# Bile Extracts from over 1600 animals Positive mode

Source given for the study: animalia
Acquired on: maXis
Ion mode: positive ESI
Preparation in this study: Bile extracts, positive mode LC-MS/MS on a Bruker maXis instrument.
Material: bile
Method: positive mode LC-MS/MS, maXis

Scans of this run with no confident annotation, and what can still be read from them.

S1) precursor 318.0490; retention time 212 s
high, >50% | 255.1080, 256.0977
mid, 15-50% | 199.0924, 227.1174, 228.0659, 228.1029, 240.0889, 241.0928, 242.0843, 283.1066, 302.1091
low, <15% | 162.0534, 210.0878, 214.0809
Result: Best ion formula, uncertain: C12H13N3NaO4S+. This ion alone may not settle the call. Much of the strong signal is not assigned to this ion.

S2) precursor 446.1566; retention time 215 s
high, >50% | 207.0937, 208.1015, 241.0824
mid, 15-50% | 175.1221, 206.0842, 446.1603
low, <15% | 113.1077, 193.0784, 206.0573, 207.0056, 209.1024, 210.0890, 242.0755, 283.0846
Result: Best ion formula, uncertain: C24H25NNaO6+. This ion alone may not settle the call. Much of the strong signal is not assigned to this ion.

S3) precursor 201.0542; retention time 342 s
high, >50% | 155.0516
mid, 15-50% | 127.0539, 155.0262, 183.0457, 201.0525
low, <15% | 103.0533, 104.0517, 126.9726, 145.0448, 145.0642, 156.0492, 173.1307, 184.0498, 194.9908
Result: Best ion formula, uncertain: C12H9O3+. This spectrum alone may not be enough to confirm it.

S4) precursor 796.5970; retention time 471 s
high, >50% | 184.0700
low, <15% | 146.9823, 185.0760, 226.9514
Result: Best ion formula, uncertain: C46H85NO7P+. What was isolated is the M+2 isotope of that ion.

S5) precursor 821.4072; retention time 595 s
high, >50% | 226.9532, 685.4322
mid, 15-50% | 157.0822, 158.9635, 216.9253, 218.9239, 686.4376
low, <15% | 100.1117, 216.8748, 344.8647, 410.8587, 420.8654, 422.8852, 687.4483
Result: Small ions: 100.1117 C6H14N+. No formula scored well. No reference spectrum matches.
